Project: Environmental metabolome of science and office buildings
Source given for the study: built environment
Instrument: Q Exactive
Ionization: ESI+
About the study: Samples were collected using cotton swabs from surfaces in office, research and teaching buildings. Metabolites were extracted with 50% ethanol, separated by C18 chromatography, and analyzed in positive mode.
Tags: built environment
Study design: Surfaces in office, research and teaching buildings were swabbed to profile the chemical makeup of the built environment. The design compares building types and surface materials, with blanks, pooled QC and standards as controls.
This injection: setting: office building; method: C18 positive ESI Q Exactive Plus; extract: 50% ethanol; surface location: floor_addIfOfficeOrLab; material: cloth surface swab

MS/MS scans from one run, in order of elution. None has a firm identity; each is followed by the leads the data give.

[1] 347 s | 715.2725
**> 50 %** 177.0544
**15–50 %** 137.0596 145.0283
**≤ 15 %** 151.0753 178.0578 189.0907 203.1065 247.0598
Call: Best ion formula, uncertain: C40H43O12+. Class: Dibenzylbutane lignans. Estimated probability 0.88.
Peak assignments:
  137.0596 = C8H9O2+
  145.0283 = C9H5O2+
  151.0753 = C9H11O2+
  177.0544 = C10H9O3+
  189.0907 = C12H13O2+
  203.1065 = C13H15O2+
  247.0598 = C13H11O5+

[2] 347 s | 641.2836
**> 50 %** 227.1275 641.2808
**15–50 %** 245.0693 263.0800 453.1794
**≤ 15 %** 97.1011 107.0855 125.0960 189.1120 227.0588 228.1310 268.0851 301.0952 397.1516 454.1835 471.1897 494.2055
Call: Small ions: 125.0960 C8H13O+, 97.1011 C7H13+.

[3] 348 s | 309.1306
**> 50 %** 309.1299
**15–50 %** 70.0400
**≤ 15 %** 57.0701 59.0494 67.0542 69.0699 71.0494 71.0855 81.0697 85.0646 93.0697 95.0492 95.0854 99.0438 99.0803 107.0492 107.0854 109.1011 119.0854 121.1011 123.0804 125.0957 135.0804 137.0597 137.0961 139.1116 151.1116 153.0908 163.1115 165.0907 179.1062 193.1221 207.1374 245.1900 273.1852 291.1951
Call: Best ion formula, uncertain: C14H22NaO6+. This scan alone may not settle the call.
